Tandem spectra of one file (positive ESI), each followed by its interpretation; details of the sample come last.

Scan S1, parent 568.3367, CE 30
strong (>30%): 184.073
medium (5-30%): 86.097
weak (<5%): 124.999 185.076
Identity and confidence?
Probably LPC 22:6, C30H50NO7P, as [M+H]+. Observed at 714 s.
Fragment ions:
  86.097 C5H12N+
  124.999 C2H6O4P+
  184.073 C5H15NO4P+

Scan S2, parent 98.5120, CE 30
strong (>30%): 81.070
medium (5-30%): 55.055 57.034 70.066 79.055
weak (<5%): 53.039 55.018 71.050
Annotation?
Unassigned. Observed at 708 s.

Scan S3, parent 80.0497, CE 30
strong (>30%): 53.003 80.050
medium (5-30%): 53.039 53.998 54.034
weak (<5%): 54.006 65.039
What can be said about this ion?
Neutral losses: HCN to 53.039. Low-mass fragments fit 65.039 C5H5+. Observed at 712 s.

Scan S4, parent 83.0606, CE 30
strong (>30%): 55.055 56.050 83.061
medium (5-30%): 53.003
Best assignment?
Likely formula C4H6N2 ([M+H]+, ion C4H7N2+). Observed at 712 s.
Fragment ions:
  56.050 C3H6N+ (loss of HCN)
  83.061 C4H7N2+ (precursor)
Chance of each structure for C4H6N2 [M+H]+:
  Fomepizole, Cc1cn[nH]c1 23%
  4-methylimidazole, Cc1cnc[nH]1 6%
  1-Methylimidazole, Cn1ccnc1 5%
  2-Methylimidazole, Cc1ncc[nH]1 4%
  not listed 62%

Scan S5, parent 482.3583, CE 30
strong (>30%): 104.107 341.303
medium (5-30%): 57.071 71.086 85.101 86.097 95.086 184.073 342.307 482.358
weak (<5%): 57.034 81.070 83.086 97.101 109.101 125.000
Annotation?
Ion formula C24H53NO6P+; adduct and structure open. The spectrum may be mixed. Observed at 708 s.

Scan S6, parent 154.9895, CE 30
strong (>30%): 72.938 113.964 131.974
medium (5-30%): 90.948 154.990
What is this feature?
Reads as inorganic or metal-containing ion. Observed at 718 s.

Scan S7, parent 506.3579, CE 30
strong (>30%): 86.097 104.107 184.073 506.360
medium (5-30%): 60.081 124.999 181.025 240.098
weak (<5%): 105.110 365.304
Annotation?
Tentatively the lipid LPC O-18:2 (C26H52NO6P, [M+H]+). Observed at 710 s.
Fragment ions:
  60.081 C3H10N+
  86.097 C5H12N+
  104.107 C5H14NO+
  124.999 C2H6O4P+
  181.025 C5H10O5P+
  184.073 C5H15NO4P+
  240.098 C8H19NO5P+
  365.304 C23H41O3+ (loss of C3H12NO3P)
  506.360 C26H53NO6P+ (precursor)

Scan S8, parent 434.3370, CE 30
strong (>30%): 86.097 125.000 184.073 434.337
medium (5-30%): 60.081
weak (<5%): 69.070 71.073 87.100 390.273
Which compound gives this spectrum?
Likely formula C23H48NO4P ([M+H]+, ion C23H49NO4P+). Observed at 709 s.
Fragment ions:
  60.081 C3H10N+
  86.097 C5H12N+
  125.000 C2H6O4P+
  184.073 C5H15NO4P+
  434.337 C23H49NO4P+ (precursor)
Chance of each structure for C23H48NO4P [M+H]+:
  oleylphosphocholine, CCCCCCCCC=CCCCCCCCCOP(=O)([O-])OCC[N+](C)(C)C 30%
  not listed 70%

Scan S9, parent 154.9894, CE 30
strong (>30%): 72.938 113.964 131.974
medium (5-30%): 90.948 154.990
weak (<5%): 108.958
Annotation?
Reads as inorganic or metal-containing ion. Observed at 711 s.

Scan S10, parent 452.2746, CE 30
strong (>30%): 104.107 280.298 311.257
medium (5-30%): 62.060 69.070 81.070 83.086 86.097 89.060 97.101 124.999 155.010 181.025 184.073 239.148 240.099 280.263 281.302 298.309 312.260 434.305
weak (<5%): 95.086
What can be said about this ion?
Ion formula C21H43NO7P+; adduct and structure open. Observed at 714 s.
Fragment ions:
  62.060 C2H8NO+
  69.070 C5H9+
  81.070 C6H9+
  83.086 C6H11+
  86.097 C5H12N+
  89.060 C4H9O2+
  95.086 C7H11+
  97.101 C7H13+
  104.107 C5H14NO+
  124.999 C2H6O4P+
  155.010 C3H8O5P+
  181.025 C5H10O5P+
  184.073 C5H15NO4P+
  240.099 C8H19NO5P+
  280.263 C18H34NO+ (loss of C3H9O6P)
  298.309 C19H40NO+ (loss of C2H3O6P)

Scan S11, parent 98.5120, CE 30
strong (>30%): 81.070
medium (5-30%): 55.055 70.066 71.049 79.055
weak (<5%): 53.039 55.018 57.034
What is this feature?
No confident match or formula. Observed at 714 s.

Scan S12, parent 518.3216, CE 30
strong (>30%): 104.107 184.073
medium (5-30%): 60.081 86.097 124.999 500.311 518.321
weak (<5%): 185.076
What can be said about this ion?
Likely formula C26H48NO7P ([M+H]+, ion C26H49NO7P+). Observed at 706 s.
Fragment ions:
  60.081 C3H10N+
  86.097 C5H12N+
  104.107 C5H14NO+
  124.999 C2H6O4P+
  184.073 C5H15NO4P+
  500.311 C26H47NO6P+ (loss of H2O)
  518.321 C26H49NO7P+ (precursor)

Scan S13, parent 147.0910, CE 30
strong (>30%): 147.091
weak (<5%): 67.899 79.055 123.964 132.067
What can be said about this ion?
Likely formula C9H10N2 ([M+H]+, ion C9H11N2+). Observed at 709 s.
Fragment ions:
  79.055 C6H7+ (loss of C3H4N2)
  132.067 C8H8N2+•
  147.091 C9H11N2+ (precursor)
Chance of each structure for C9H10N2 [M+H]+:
  Dimethylbenzimidazole, Cc1cc2nc[nH]c2cc1C 44%
  6-methyl-1,2-dihydroquinoxaline, Cc1ccc2c(c1)N=CCN2 5%
  6-methyl-1,4-dihydroquinoxaline, Cc1ccc2c(c1)NC=CN2 4%
  not listed 47%

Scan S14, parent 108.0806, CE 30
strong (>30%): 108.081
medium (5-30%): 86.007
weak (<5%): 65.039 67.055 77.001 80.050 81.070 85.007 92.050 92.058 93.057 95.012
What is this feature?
Ion formula probably C7H10N+. This spectrum alone may not be enough to confirm it. Observed at 715 s.

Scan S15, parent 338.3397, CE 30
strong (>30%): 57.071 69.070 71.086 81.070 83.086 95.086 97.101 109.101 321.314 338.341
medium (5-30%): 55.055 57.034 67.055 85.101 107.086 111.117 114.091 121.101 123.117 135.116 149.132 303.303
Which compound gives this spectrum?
Likely formula C22H43NO ([M+H]+, ion C22H44NO+). Observed at 711 s.
Fragment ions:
  55.055 C4H7+
  57.034 C3H5O+
  57.071 C4H9+
  67.055 C5H7+
  69.070 C5H9+
  71.086 C5H11+
  81.070 C6H9+
  83.086 C6H11+
  85.101 C6H13+
  95.086 C7H11+
  97.101 C7H13+
  107.086 C8H11+
  109.101 C8H13+
  111.117 C8H15+
  114.091 C6H12NO+
  121.101 C9H13+
  123.117 C9H15+
  135.116 C10H15+
  149.132 C11H17+ (loss of C11H27NO)
  303.303 C22H39+ (loss of H2O + NH3)
  321.314 C22H41O+ (loss of NH3)
  338.341 C22H44NO+ (precursor)

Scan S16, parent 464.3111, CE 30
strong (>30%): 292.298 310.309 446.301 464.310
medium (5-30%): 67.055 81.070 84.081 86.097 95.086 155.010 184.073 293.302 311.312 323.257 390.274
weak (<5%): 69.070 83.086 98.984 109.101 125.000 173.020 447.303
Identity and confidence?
Ion formula C23H47NO6P+; adduct and structure open. Observed at 707 s.

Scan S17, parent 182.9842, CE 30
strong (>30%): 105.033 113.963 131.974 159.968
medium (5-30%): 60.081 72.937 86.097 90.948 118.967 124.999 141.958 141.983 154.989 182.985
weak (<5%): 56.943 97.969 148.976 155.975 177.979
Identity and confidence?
Reads as inorganic or metal-containing ion. Observed at 711 s.

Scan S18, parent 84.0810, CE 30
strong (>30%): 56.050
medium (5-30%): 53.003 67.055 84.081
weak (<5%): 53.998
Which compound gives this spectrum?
Likely formula C5H9N ([M+H]+, ion C5H10N+). Observed at 712 s.
Fragment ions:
  56.050 C3H6N+ (loss of C2H4)
  67.055 C5H7+ (loss of NH3)
  84.081 C5H10N+ (precursor)
Chance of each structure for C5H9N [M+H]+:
  Pentanenitrile, CCCCC#N 31%
  2-methyl-3-methylideneazetidine, C=C1CNC1C 4%
  not listed 65%

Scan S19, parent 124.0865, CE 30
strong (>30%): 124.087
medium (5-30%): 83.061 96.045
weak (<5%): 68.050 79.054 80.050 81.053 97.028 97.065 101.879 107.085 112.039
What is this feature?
Ion formula C6H10N3+; adduct and structure open. This scan alone may not settle the call. Observed at 713 s.

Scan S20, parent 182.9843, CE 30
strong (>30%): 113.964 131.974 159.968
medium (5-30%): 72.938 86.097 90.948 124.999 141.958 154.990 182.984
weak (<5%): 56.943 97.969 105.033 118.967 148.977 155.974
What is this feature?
Reads as inorganic or metal-containing ion. Observed at 717 s.

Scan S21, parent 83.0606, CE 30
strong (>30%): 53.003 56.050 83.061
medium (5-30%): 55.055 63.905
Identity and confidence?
Likely formula C4H6N2 ([M+H]+, ion C4H7N2+). Observed at 706 s.
Fragment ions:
  56.050 C3H6N+ (loss of HCN)
  83.061 C4H7N2+ (precursor)
Chance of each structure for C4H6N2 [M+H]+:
  Fomepizole, Cc1cn[nH]c1 23%
  4-methylimidazole, Cc1cnc[nH]1 6%
  1-Methylimidazole, Cn1ccnc1 5%
  2-Methylimidazole, Cc1ncc[nH]1 4%
  not listed 62%

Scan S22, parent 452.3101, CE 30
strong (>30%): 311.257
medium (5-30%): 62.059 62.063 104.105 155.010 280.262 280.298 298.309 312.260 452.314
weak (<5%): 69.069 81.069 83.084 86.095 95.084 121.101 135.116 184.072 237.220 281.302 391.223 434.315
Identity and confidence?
Ion formula probably C22H47NO6P+. This scan alone may not settle the call. The spectrum may be mixed. Observed at 711 s.

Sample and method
Sample origin: Homo sapiens
Treatment: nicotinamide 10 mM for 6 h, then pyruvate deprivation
Method: positive mode, HSS T3 reversed phase
Material: colorectal cancer cells
Strain: RKO
Time: 72 h pyruvate deprivation
Sample metadata: sample source: cell
Dataset: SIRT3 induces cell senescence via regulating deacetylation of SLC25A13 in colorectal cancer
